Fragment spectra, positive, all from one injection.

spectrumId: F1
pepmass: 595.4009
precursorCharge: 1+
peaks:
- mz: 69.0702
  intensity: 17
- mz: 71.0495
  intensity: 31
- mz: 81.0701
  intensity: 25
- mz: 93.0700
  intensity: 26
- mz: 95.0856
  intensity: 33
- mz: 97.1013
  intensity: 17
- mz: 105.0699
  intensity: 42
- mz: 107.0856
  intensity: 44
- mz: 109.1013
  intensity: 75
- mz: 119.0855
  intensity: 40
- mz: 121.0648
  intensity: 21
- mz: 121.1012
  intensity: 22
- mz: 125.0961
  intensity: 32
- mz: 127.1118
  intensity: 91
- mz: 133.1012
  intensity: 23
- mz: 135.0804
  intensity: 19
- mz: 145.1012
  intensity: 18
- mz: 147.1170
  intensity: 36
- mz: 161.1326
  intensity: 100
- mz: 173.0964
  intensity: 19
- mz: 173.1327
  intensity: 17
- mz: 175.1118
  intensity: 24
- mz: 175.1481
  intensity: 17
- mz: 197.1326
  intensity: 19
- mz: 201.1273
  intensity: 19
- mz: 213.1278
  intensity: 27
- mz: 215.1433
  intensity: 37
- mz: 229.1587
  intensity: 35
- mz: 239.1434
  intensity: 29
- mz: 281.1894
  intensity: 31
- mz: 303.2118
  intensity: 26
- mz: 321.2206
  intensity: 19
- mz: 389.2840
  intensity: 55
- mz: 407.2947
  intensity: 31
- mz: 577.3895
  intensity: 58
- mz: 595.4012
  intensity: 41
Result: Neutral losses: H2O to 577.3895. Ion formula probably C37H55O6+. This scan alone may not settle the call. RT 5.3 min.

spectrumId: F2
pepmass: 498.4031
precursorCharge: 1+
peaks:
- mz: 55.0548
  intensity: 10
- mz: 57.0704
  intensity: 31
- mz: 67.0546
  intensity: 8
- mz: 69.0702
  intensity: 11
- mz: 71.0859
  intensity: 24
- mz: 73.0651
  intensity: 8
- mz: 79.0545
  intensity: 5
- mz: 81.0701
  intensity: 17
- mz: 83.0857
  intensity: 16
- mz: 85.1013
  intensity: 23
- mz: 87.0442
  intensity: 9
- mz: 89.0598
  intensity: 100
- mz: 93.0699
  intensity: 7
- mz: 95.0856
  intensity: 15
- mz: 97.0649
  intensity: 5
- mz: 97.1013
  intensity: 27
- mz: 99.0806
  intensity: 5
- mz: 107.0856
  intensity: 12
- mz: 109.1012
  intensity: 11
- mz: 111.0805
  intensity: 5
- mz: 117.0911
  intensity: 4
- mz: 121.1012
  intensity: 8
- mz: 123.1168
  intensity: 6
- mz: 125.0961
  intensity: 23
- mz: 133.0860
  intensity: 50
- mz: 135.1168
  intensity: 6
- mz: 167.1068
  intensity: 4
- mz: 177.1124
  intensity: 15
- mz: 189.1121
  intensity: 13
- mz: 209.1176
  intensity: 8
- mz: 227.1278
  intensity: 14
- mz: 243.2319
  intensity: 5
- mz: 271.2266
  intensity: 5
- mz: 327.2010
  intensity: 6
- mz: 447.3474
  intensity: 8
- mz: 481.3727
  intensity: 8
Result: Likely formula C25H52O8 ([M+NH4]+, ion C25H56NO8+). Likely class: Organooxygen compounds. This scan alone may not settle the call. RT 5.3 min.
Candidates for C25H52O8 [M+NH4]+, with the chance of each: 0.38 CCCCCCCCCCCOCCOCCOCCOCCOCCOCCOCCO | 0.62 not listed

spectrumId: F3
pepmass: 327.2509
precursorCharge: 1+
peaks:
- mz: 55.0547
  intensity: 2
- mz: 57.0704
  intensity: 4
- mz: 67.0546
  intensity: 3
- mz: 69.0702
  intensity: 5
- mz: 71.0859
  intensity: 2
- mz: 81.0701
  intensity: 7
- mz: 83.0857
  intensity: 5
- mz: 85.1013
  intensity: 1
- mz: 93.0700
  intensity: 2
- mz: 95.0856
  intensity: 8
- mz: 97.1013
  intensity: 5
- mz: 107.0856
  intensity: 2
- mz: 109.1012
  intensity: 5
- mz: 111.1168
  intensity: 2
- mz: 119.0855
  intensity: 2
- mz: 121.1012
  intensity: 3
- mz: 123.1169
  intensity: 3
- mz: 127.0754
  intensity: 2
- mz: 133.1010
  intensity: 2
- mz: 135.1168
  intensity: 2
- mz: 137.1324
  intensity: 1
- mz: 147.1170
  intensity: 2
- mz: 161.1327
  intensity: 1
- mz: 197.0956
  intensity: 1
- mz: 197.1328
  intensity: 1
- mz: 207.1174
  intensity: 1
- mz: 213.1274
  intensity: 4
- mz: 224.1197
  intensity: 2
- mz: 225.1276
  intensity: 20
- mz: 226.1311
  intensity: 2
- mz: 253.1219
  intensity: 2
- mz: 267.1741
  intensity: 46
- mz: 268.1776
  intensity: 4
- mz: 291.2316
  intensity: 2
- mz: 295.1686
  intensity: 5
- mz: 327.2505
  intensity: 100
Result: Ion formula probably C19H35O4+. This scan alone may not settle the call. RT 5.3 min.

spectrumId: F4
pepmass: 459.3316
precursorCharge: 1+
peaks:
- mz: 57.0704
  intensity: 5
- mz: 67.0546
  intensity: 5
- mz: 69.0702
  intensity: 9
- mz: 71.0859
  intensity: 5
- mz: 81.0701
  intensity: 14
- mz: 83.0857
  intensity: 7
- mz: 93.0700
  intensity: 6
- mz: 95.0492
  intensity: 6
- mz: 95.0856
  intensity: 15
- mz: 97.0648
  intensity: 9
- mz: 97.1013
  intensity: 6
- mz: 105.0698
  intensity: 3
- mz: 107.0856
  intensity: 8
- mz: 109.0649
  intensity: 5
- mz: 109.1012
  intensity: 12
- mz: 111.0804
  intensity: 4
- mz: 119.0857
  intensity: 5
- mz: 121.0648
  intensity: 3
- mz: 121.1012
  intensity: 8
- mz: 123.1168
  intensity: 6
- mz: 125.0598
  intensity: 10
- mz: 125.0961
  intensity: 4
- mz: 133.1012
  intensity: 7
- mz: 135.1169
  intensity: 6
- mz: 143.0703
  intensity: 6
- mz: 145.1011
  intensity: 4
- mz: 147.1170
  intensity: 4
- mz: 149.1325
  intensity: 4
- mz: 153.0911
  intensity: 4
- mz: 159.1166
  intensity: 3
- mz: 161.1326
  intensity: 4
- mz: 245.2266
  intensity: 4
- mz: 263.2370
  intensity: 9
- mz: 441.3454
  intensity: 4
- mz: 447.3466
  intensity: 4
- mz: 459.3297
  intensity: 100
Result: Tentative formulas, best first: C25H47O7+ (100% of fragment height). If right, neutral C25H46O7, [M+H]+. Assuming C25H47O7+: assigned ions: 125.0598 C7H9O2+, 109.1012 C8H13+, 97.0648 C6H9O+, 95.0856 C7H11+, 81.0701 C6H9+, 69.0702 C5H9+. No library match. RT 5.4 min.

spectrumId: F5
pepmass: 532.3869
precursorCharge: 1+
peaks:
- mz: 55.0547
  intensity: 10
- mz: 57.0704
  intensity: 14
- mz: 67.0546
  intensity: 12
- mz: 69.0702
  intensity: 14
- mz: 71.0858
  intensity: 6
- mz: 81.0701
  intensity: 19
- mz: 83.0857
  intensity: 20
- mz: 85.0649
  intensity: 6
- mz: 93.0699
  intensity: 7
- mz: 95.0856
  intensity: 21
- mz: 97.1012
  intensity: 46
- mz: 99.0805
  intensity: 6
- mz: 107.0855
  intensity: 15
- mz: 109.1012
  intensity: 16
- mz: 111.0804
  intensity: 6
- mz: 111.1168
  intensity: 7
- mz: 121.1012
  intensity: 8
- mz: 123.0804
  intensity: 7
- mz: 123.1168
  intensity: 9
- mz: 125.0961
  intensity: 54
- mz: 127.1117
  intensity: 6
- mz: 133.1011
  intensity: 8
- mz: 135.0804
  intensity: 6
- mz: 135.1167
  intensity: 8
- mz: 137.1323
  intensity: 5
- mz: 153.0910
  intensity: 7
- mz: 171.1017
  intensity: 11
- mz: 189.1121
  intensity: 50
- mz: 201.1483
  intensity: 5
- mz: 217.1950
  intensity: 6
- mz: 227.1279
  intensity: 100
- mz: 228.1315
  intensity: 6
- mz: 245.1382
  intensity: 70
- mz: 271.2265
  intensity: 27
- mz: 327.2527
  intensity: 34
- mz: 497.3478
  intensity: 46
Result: Neutral losses: H2O + NH3 to 497.3478. Assigned ions: 497.3478 C28H49O7+, 327.2527 C19H35O4+, 245.1382 C12H21O5+, 227.1279 C12H19O4+, 189.1121 C9H17O4+, 97.1012 C7H13+. Ion formula probably C28H54NO8+. RT 5.3 min.

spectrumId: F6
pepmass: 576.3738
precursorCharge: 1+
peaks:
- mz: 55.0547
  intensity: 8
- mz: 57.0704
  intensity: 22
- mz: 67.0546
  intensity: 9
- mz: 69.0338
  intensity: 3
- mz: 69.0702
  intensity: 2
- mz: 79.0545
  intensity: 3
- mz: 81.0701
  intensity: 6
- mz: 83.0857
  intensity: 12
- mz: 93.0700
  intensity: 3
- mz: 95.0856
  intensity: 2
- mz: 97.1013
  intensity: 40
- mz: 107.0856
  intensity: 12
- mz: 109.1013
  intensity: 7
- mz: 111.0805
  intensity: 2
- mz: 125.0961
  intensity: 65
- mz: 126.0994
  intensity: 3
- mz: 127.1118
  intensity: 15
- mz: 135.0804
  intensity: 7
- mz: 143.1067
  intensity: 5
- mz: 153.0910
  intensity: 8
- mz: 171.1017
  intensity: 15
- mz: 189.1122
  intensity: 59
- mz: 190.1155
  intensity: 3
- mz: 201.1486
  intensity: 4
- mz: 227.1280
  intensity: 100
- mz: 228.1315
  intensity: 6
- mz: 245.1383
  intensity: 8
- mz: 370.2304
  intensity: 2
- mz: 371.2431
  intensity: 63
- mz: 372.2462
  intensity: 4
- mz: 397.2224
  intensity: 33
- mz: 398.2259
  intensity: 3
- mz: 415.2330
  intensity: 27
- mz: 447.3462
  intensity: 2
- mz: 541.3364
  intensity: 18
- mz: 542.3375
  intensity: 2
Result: Neutral losses: H2O + NH3 to 541.3364. Main product ions: 371.2431 C20H35O6+, 227.1280 C12H19O4+. Ion formula probably C29H54NO10+. RT 5.3 min.

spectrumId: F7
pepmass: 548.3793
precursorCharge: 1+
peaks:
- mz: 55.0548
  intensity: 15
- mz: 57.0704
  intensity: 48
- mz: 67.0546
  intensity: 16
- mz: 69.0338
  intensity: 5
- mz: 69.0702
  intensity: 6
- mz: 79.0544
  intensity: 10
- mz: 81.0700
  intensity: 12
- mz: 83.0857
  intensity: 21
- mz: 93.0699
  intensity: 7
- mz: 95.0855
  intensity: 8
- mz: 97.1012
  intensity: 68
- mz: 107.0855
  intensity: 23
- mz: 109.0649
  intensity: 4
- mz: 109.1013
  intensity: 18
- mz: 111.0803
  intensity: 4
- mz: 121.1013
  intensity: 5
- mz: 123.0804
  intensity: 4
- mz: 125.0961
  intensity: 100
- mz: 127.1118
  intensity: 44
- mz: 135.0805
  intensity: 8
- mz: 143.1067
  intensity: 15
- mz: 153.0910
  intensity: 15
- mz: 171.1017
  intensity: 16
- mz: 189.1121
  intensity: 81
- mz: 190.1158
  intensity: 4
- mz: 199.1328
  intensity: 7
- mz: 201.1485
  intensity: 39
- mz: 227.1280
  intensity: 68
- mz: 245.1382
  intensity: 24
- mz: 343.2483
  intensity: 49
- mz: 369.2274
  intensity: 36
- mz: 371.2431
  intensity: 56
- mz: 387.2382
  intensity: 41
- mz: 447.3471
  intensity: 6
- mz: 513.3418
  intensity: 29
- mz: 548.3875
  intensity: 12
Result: Neutral losses: H2O + NH3 to 513.3418. Fragments: 227.1280 C12H19O4+, 189.1121 C9H17O4+, 97.1012 C7H13+. Ion formula probably C28H54NO9+. RT 5.3 min.

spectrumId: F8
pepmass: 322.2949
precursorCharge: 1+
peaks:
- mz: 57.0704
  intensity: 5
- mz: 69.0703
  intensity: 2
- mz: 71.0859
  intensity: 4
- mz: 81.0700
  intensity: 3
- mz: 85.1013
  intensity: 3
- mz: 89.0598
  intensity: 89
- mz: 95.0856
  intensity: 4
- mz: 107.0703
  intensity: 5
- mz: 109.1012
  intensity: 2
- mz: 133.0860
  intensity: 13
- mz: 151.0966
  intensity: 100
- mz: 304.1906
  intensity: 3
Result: Assigned ions: 151.0966 C6H15O4+, 107.0703 C4H11O3+, 71.0859 C5H11+, 57.0704 C4H9+. [M+NH4]+ of C17H36O4; probably 2-[2-(2-undecoxyethoxy)ethoxy]ethanol, CCCCCCCCCCCOCCOCCOCCO or a near isomer. Likely class: Organooxygen compounds. RT 5.3 min.
Candidates for C17H36O4 [M+NH4]+, with the chance of each: 0.71 2-[2-(2-undecoxyethoxy)ethoxy]ethanol, CCCCCCCCCCCOCCOCCOCCO | 0.29 not listed

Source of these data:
Organism: Homo sapiens
MS platform: Q Exactive
Clinical group: healthy
Extract: ethanol-water (9:1)
Material: vagina
Method: C18 positive ESI, Q Exactive
Data set: Amerindians UrbanizationGradient
Tags: feces, urine, skin, urban
Repository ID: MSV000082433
